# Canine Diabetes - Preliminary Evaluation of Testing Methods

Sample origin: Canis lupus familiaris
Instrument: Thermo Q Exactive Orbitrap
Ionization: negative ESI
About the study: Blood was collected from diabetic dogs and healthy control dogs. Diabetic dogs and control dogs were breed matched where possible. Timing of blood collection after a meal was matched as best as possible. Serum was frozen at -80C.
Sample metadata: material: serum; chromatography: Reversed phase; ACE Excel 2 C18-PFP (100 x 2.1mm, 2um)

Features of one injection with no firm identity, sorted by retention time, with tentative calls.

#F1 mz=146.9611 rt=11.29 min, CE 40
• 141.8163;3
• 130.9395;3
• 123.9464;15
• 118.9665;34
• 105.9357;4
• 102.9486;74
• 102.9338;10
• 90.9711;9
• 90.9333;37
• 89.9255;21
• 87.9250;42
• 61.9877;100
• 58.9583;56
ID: Likely inorganic or metal-containing ion. (p = 0.80) The spectrum may be mixed.

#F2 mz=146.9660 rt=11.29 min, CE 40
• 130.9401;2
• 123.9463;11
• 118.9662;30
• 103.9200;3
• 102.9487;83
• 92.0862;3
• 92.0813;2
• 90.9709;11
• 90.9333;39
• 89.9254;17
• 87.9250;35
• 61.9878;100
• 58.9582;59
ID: Likely inorganic or metal-containing ion. (p = 0.80) The spectrum may be mixed.

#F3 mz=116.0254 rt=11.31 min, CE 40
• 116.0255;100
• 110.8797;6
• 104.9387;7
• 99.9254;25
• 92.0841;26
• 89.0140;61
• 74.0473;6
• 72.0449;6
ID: Ion C6H2N3-, likely [M-H]- of C6H3N3; structure open. A better scan would help confirm this. (p = 0.80)

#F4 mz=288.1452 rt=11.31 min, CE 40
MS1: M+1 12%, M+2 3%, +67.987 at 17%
• 214.0741;2
• 171.0668;37 <C8H11O4- from *C(CC(=O)OC(C)(C)C)C(=O)O>
• 115.0039;2
• 96.9930;100 <C4HO3->
• 73.0653;3
• 71.0134;32 <C3H3O2->
ID: Likely CC(C)(C)OC(=O)CC(NC(=O)OC(C)(C)C)C(=O)O (C13H23NO6, [M-H]-). Class: Carboxylic acids and derivatives. (p = 0.77).
Possible structures for C13H23NO6 [M-H]- (probability): CC(C)(C)OC(=O)CC(NC(=O)OC(C)(C)C)C(=O)O (0.77); Boc-d-asp-otbu, CC(C)(C)OC(=O)NC(CC(=O)O)C(=O)OC(C)(C)C (0.03); something else (0.20)

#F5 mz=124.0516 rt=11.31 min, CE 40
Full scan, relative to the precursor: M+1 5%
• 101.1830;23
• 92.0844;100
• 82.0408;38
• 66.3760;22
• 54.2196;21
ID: Ion C5H6N3O-, likely [M-H]- of C5H7N3O; structure open. Much of the strong signal is not assigned to this ion.

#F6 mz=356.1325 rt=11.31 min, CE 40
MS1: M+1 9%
• 183.0114;19
• 171.0659;58 <C8H11O4->
• 126.1563;13
• 124.9732;13 <CHO7->
• 96.9926;100 <C4HO3->
• 75.9500;14
• 71.0132;21 <C3H3O2->
• 53.0483;14
ID: Tentatively CC(C)(C)OC(=O)CC(NC(=O)OC(C)(C)C)C(=O)O (C13H23NO6, [M-H+HCOONa]-). Another ion of the same compound would help confirm this. (p = 0.69)

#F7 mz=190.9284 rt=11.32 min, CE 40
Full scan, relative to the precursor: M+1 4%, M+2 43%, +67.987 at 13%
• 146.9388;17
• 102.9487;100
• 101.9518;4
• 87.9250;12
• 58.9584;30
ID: Likely inorganic or metal-containing ion. (p = 0.80)

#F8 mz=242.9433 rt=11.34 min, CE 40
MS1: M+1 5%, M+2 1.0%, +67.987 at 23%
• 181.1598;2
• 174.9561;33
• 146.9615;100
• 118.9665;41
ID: Likely inorganic or metal-containing ion. (p = 0.80)

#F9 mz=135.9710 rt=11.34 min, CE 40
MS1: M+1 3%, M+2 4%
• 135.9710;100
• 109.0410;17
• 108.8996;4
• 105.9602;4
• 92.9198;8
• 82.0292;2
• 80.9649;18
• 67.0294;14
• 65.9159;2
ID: Ion C2H2NO4S-, likely [M-H]- of C2H3NO4S; structure open.

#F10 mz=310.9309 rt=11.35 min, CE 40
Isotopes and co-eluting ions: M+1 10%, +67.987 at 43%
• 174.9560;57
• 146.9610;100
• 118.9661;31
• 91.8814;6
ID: Likely inorganic or metal-containing ion. A better scan would help confirm this. (p = 0.78)

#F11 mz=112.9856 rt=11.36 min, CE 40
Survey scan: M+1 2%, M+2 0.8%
• 112.9858;4 <precursor>
• 84.9904;2
• 68.9952;100 <CF3- (loss of CO2)>
ID: Likely Trifluoroacetic acid, O=C(O)C(F)(F)F (C2HF3O2, [M-H]-). (p = 0.81).
Possible structures for C2HF3O2 [M-H]- (probability): Trifluoroacetic acid, O=C(O)C(F)(F)F (0.81); something else (0.19)

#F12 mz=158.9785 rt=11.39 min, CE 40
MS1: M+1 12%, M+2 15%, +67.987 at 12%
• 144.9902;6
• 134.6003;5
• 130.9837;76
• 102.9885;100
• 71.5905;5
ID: Reads as magnesium adduct ion (MgC3H3O6-). A better scan would help confirm this. (p = 0.84)

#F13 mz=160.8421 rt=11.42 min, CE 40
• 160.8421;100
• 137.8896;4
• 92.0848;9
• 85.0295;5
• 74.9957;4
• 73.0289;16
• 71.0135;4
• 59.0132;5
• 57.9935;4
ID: No confident formula. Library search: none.

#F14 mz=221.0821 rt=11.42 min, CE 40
• 153.3769;14
• 121.0296;34 <C7H5O2->
• 103.2057;14
• 89.5495;14
• 71.0497;100 <C4H7O->
• 69.0341;20 <C4H5O->
• 63.8308;18
ID: Ion C12H13O4-, likely [M-H]- of C12H14O4; structure open. (p = 0.92).
Possible structures for C12H14O4 [M-H]- (probability): Monobutyl phthalate, CCCCOC(=O)c1ccccc1C(=O)O (0.16); Diethyl phthalate, CCOC(=O)c1ccccc1C(=O)OCC (0.04); something else (0.80)

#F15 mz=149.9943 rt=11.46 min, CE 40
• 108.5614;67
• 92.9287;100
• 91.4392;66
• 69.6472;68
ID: Likely inorganic or metal-containing ion. A better scan would help confirm this. (p = 0.78)

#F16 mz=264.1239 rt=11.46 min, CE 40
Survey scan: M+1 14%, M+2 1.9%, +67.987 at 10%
• 190.0509;100 <C10H8NO3- (loss of C4H10O)>
• 147.0451;57 <C9H7O2->
• 92.0840;12
• 91.0550;53 <C7H7->
ID: [M-H]- of C14H19NO4; probably Boc-Phe-OH, CC(C)(C)OC(=O)NC(Cc1ccccc1)C(=O)O or a near isomer. (p = 0.72).
Possible structures for C14H19NO4 [M-H]- (probability): Boc-Phe-OH, CC(C)(C)OC(=O)NC(Cc1ccccc1)C(=O)O (0.48); 2-(butoxycarbonylamino)-3-phenylpropanoic acid, CCCCOC(=O)NC(Cc1ccccc1)C(=O)O (0.05); something else (0.47)
